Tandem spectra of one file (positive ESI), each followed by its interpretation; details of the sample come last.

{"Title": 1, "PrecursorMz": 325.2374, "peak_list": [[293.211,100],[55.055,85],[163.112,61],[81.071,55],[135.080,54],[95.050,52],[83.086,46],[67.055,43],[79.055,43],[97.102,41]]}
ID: A weak lead: FA 18:3;O2 methyl ester, C19H32O4, [M+H]+. Estimated probability 0.60. CE 27.5.
Fragment ions: 55.055 = C4H7+; 67.055 = C5H7+; 79.055 = C6H7+; 81.071 = C6H9+; 83.086 = C6H11+; 95.050 = C6H7O+; 97.102 = C7H13+; 135.080 = C9H11O+ (C10H22O3 lost); 163.112 = C11H15O+ (C8H18O3 lost); 293.211 = C18H29O3+ (CH4O lost)

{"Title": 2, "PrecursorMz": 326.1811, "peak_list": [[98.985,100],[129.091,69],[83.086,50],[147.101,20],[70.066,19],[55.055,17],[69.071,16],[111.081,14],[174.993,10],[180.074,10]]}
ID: Best ion formula, uncertain: C13H28NO8+. This spectrum alone may not be enough to confirm it. Estimated probability 0.70. CE 27.5.
Fragment ions: 55.055 = C4H7+; 69.071 = C5H9+; 70.066 = C4H8N+; 83.086 = C6H11+; 111.081 = C7H11O+; 129.091 = C7H13O2+ (C6H15NO6 lost); 147.101 = C7H15O3+ (C6H13NO5 lost)
Structure candidates for C13H27NO8 [M+H]+, most likely first: NC(=O)OCCOCCOCCOCCOCCOCCO (0.28); none of these (0.72)

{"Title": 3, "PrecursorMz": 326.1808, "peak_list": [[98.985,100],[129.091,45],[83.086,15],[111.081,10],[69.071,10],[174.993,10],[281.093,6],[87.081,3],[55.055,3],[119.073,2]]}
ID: Best ion formula, uncertain: C13H28NO8+. This spectrum alone may not be enough to confirm it. Much of the strong signal is not assigned to this ion. CE 27.5.

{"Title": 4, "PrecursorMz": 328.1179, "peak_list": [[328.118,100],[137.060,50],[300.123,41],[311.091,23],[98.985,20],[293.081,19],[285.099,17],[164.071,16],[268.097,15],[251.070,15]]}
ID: Best ion formula, uncertain: C18H18NO5+. Estimated probability 0.82. CE 27.5.
Fragment ions: 137.060 = C8H9O2+ (C10H9NO3 lost); 164.071 = C9H10NO2+ (C9H8O3 lost); 251.070 = C16H11O3+ (C2H7NO2 lost); 268.097 = C16H14NO3+ (C2H4O2 lost); 285.099 = C16H15NO4+•; 293.081 = C18H13O4+ (H2O + NH3 lost); 300.123 = C17H18NO4+ (CO lost); 328.118 = C18H18NO5+ precursor

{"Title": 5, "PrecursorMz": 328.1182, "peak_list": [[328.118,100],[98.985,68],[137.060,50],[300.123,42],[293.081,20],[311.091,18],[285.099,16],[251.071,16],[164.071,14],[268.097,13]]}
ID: Best ion formula, uncertain: C18H18NO5+. Estimated probability 0.82. CE 27.5.
Fragment ions: 137.060 = C8H9O2+ (C10H9NO3 lost); 164.071 = C9H10NO2+ (C9H8O3 lost); 251.071 = C16H11O3+ (C2H7NO2 lost); 268.097 = C16H14NO3+ (C2H4O2 lost); 285.099 = C16H15NO4+•; 293.081 = C18H13O4+ (H2O + NH3 lost); 300.123 = C17H18NO4+ (CO lost); 328.118 = C18H18NO5+ precursor

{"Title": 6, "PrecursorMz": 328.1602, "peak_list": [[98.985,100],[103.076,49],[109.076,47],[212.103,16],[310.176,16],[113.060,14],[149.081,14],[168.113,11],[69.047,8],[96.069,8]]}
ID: By mass alone: 168.113 C8H14N3O+, 149.081 C6H13O4+, 113.060 C6H9O2+, 109.076 C6H9N2+, 103.076 C5H11O2+. No formula scored well. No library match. CE 27.5.

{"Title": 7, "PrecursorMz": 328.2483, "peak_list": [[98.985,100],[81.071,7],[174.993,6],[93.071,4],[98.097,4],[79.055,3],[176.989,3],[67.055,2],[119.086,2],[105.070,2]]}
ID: C18H34NO4+; most likely C18H30O4 as [M+NH4]+. No structure assigned. Much of the strong signal is not assigned to this ion. CE 27.5.

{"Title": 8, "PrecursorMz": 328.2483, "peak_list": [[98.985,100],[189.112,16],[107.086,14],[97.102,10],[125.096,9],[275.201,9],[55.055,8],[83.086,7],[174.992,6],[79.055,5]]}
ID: Ion formula C18H34NO4+; adduct and structure open. Much of the strong signal is not assigned to this ion. CE 27.5.

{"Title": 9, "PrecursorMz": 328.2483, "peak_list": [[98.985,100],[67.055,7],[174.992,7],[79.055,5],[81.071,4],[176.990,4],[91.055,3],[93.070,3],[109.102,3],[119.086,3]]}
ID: C18H34NO4+; most likely C18H30O4 as [M+NH4]+. No structure assigned. Much of the strong signal is not assigned to this ion. CE 27.5.

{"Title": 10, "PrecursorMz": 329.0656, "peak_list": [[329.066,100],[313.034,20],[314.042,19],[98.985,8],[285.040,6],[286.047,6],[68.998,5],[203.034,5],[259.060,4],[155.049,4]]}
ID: C17H13O7+; most likely C17H12O7 as [M+H]+. No structure assigned. Estimated probability 0.85. CE 27.5.
Fragment ions: 68.998 = C3HO2+; 155.049 = C11H7O+ (C6H6O6 lost); 203.034 = C11H7O4+ (C6H6O3 lost); 259.060 = C14H11O5+ (C3H2O2 lost); 285.040 = C15H9O6+ (C2H4O lost); 286.047 = C15H10O6+•; 313.034 = C16H9O7+ (CH4 lost); 314.042 = C16H10O7+•; 329.066 = C17H13O7+ precursor

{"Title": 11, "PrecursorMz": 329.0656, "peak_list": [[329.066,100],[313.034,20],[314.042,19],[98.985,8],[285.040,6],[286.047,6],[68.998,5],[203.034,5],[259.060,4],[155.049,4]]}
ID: C17H13O7+; most likely C17H12O7 as [M+H]+. No structure assigned. Estimated probability 0.85. CE 27.5.
Fragment ions: 68.998 = C3HO2+; 155.049 = C11H7O+ (C6H6O6 lost); 203.034 = C11H7O4+ (C6H6O3 lost); 259.060 = C14H11O5+ (C3H2O2 lost); 285.040 = C15H9O6+ (C2H4O lost); 286.047 = C15H10O6+•; 313.034 = C16H9O7+ (CH4 lost); 314.042 = C16H10O7+•; 329.066 = C17H13O7+ precursor

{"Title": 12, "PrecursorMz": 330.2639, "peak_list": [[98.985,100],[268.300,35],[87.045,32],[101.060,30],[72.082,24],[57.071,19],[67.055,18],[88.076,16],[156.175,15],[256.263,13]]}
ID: Ion formula C18H36NO4+; adduct and structure open. Estimated probability 0.99. CE 27.5.
Fragment ions: 57.071 = C4H9+; 67.055 = C5H7+; 87.045 = C4H7O2+; 101.060 = C5H9O2+; 156.175 = C10H22N+ (C8H14O4 lost); 256.263 = C16H34NO+ (C2H2O3 lost)

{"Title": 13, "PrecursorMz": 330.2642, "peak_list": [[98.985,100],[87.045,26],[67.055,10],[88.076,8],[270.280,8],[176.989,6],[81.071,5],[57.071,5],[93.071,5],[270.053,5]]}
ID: C18H36NO4+; most likely C18H32O4 as [M+NH4]+. No structure assigned. Much of the strong signal is not assigned to this ion. CE 27.5.

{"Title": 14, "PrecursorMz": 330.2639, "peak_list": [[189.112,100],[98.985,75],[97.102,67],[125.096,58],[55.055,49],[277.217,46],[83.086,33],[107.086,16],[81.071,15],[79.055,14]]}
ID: C18H36NO4+; most likely C18H32O4 as [M+NH4]+. No structure assigned. Estimated probability 0.88. CE 27.5.
Fragment ions: 55.055 = C4H7+; 79.055 = C6H7+; 81.071 = C6H9+; 83.086 = C6H11+; 97.102 = C7H13+; 107.086 = C8H11+; 125.096 = C8H13O+; 189.112 = C9H17O4+ (C9H19N lost); 277.217 = C18H29O2+ (2 H2O + NH3 lost)

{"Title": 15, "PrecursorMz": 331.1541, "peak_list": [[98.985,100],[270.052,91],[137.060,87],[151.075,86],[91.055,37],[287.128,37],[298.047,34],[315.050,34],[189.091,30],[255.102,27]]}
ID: C19H23O5+; most likely C19H22O5 as [M+H]+. No structure assigned. Estimated probability 0.82. CE 27.5.
Fragment ions: 91.055 = C7H7+; 137.060 = C8H9O2+ (C11H14O3 lost); 151.075 = C9H11O2+ (C10H12O3 lost); 189.091 = C12H13O2+ (C7H10O3 lost); 255.102 = C16H15O3+ (C3H8O2 lost); 287.128 = C17H19O4+ (C2H4O lost)

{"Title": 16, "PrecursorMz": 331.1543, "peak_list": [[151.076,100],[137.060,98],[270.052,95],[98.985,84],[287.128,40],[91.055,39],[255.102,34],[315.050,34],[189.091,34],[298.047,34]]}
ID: C19H23O5+; most likely C19H22O5 as [M+H]+. No structure assigned. Estimated probability 0.82. CE 27.5.
Fragment ions: 91.055 = C7H7+; 137.060 = C8H9O2+ (C11H14O3 lost); 151.076 = C9H11O2+ (C10H12O3 lost); 189.091 = C12H13O2+ (C7H10O3 lost); 255.102 = C16H15O3+ (C3H8O2 lost); 287.128 = C17H19O4+ (C2H4O lost)

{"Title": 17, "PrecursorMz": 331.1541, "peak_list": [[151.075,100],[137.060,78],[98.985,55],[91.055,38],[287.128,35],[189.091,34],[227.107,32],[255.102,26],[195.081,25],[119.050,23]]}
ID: C19H23O5+; most likely C19H22O5 as [M+H]+. No structure assigned. Estimated probability 0.86. CE 27.5.
Fragment ions: 91.055 = C7H7+; 119.050 = C8H7O+; 137.060 = C8H9O2+ (C11H14O3 lost); 151.075 = C9H11O2+ (C10H12O3 lost); 189.091 = C12H13O2+ (C7H10O3 lost); 195.081 = C14H11O+ (C5H12O4 lost); 227.107 = C15H15O2+ (C4H8O3 lost); 255.102 = C16H15O3+ (C3H8O2 lost); 287.128 = C17H19O4+ (C2H4O lost)

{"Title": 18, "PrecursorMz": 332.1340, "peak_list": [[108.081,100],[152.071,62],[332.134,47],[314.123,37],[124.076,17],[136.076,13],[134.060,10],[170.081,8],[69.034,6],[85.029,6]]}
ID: Tentatively Pyridoxine + O-Hex, Cc1ncc(COC2OC(CO)C(O)C(O)C2O)c(CO)c1O or a related isomer (C14H21NO8, [M+H]+). Estimated probability 0.68. CE 27.5.
Fragment ions: 69.034 = C4H5O+; 85.029 = C4H5O2+; 108.081 = C7H10N+; 124.076 = C7H10NO+; 134.060 = C8H8NO+ (C6H14O7 lost); 136.076 = C8H10NO+ (C6H12O7 lost); 152.071 = C8H10NO2+ (C6H12O6 lost); 170.081 = C8H12NO3+ (C6H10O5 lost); 314.123 = C14H20NO7+ (H2O lost); 332.134 = C14H22NO8+ precursor
Structure candidates for C14H21NO8 [M+H]+, most likely first: Pyridoxine + O-Hex, Cc1ncc(COC2OC(CO)C(O)C(O)C2O)c(CO)c1O (0.24); Cc1ncc(COCC2OC(O)C(O)C(O)C2O)c(CO)c1O (0.06); Cc1ncc(COC2(CO)OC(CO)C(O)C2O)c(CO)c1O (0.04); none of these (0.66)

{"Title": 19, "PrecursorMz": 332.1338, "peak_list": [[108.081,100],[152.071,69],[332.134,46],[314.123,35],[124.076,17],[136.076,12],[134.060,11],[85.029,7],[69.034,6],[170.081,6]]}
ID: Tentatively Pyridoxine + O-Hex, Cc1ncc(COC2OC(CO)C(O)C(O)C2O)c(CO)c1O or a related isomer (C14H21NO8, [M+H]+). Estimated probability 0.68. CE 27.5.
Fragment ions: 69.034 = C4H5O+; 85.029 = C4H5O2+; 108.081 = C7H10N+; 124.076 = C7H10NO+; 134.060 = C8H8NO+ (C6H14O7 lost); 136.076 = C8H10NO+ (C6H12O7 lost); 152.071 = C8H10NO2+ (C6H12O6 lost); 170.081 = C8H12NO3+ (C6H10O5 lost); 314.123 = C14H20NO7+ (H2O lost); 332.134 = C14H22NO8+ precursor
Structure candidates for C14H21NO8 [M+H]+, most likely first: Pyridoxine + O-Hex, Cc1ncc(COC2OC(CO)C(O)C(O)C2O)c(CO)c1O (0.24); Cc1ncc(COCC2OC(O)C(O)C(O)C2O)c(CO)c1O (0.06); Cc1ncc(COC2(CO)OC(CO)C(O)C2O)c(CO)c1O (0.04); none of these (0.66)

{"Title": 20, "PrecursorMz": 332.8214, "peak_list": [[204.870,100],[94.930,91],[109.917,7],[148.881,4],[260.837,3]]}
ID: Reads as inorganic or metal-containing ion. Estimated probability 0.80. CE 27.5.

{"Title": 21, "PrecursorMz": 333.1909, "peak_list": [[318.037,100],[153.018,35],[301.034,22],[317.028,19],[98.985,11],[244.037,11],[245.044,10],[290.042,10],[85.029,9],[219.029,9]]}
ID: By mass alone: 85.029 C4H5O2+. No formula scored well. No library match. CE 27.5.

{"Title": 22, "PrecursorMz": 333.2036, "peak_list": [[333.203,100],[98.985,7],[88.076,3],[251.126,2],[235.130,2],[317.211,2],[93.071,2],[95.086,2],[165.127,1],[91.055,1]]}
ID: By mass alone: 95.086 C7H11+, 91.055 C7H7+, 88.076 C4H10NO+. No formula scored well. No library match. CE 27.5.

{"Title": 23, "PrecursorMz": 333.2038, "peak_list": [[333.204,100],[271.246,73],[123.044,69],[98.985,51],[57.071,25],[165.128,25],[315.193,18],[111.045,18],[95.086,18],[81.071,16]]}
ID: Best ion formula, uncertain: C18H30NaO4+. This spectrum alone may not be enough to confirm it. Estimated probability 0.71. CE 27.5.
Fragment ions: 57.071 = C4H9+; 81.071 = C6H9+; 95.086 = C7H11+; 111.045 = C6H7O2+; 123.044 = C7H7O2+; 165.128 = C11H17O+ (C7H13NaO3 lost); 315.193 = C18H28NaO3+ (H2O lost); 333.204 = C18H30NaO4+ precursor

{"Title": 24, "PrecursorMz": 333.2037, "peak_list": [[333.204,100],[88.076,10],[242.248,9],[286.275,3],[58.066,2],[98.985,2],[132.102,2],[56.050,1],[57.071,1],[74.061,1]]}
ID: By mass alone: 132.102 C6H14NO2+, 88.076 C4H10NO+. No formula scored well. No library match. CE 27.5.

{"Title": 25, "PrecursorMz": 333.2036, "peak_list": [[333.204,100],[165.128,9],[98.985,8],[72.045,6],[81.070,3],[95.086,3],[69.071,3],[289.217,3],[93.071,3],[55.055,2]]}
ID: Best ion formula, uncertain: C18H30NaO4+. This spectrum alone may not be enough to confirm it. Estimated probability 0.61. CE 27.5.
Fragment ions: 55.055 = C4H7+; 69.071 = C5H9+; 81.070 = C6H9+; 93.071 = C7H9+; 95.086 = C7H11+; 165.128 = C11H17O+ (C7H13NaO3 lost); 333.204 = C18H30NaO4+ precursor

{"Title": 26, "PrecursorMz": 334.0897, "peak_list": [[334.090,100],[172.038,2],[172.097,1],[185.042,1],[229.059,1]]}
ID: C14H17NNaO7+; most likely C14H17NO7 as [M+Na]+. No structure assigned. Estimated probability 0.75. CE 27.5.
Fragment ions: 172.038 = C8H7NNaO2+ (C6H10O5 lost); 172.097 = C8H14NO3+ (C6H3NaO4 lost); 185.042 = C6H10NaO5+ (C8H7NO2 lost); 229.059 = C9H11NO6+•; 334.090 = C14H17NNaO7+ precursor
Structure candidates for C14H17NO7 [M+Na]+, most likely first: OCC1OC(OC2C(O)=Nc3ccccc32)C(O)C(O)C1O (0.12); OCC1OC(On2cc(O)c3ccccc32)C(O)C(O)C1O (0.03); none of these (0.85)

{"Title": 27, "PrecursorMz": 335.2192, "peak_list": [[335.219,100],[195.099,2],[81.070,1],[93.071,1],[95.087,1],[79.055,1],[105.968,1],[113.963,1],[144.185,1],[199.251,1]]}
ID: C18H32NaO4+; most likely C18H32O4 as [M+Na]+. No structure assigned. Estimated probability 0.84. CE 27.5.
Fragment ions: 79.055 = C6H7+; 81.070 = C6H9+; 93.071 = C7H9+; 195.099 = C9H16NaO3+ (C9H16O lost); 335.219 = C18H32NaO4+ precursor
Structure candidates for C18H32O4 [M+Na]+, most likely first: 9-hydroxy-9-[(1E,3Z)-nona-1,3-dienoxy]nonanoic acid, CCCCCC=CC=COC(O)CCCCCCCC(=O)O (0.06); CCCCCC1OC1CC1OC1CCCCCCCC(=O)O (0.05); none of these (0.89)

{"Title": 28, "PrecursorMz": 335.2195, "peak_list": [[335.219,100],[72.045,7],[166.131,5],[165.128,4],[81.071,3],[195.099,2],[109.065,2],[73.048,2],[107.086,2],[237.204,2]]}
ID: Best ion formula, uncertain: C18H32NaO4+. This spectrum alone may not be enough to confirm it. CE 27.5.

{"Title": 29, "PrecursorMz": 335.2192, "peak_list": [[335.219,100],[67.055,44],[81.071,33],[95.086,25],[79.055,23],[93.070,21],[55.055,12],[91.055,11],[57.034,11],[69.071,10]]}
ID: C18H32NaO4+; most likely C18H32O4 as [M+Na]+. No structure assigned. Estimated probability 0.76. CE 27.5.
Fragment ions: 55.055 = C4H7+; 57.034 = C3H5O+; 67.055 = C5H7+; 69.071 = C5H9+; 79.055 = C6H7+; 81.071 = C6H9+; 91.055 = C7H7+; 93.070 = C7H9+; 95.086 = C7H11+; 335.219 = C18H32NaO4+ precursor

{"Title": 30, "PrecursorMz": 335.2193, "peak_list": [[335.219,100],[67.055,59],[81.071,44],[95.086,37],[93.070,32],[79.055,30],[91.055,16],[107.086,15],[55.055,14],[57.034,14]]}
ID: C18H32NaO4+; most likely C18H32O4 as [M+Na]+. No structure assigned. Estimated probability 0.76. CE 27.5.
Fragment ions: 55.055 = C4H7+; 57.034 = C3H5O+; 67.055 = C5H7+; 79.055 = C6H7+; 81.071 = C6H9+; 91.055 = C7H7+; 93.070 = C7H9+; 95.086 = C7H11+; 107.086 = C8H11+; 335.219 = C18H32NaO4+ precursor

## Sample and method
Study organism: Persicaria chinensis
MS platform: Q Exactive
Project: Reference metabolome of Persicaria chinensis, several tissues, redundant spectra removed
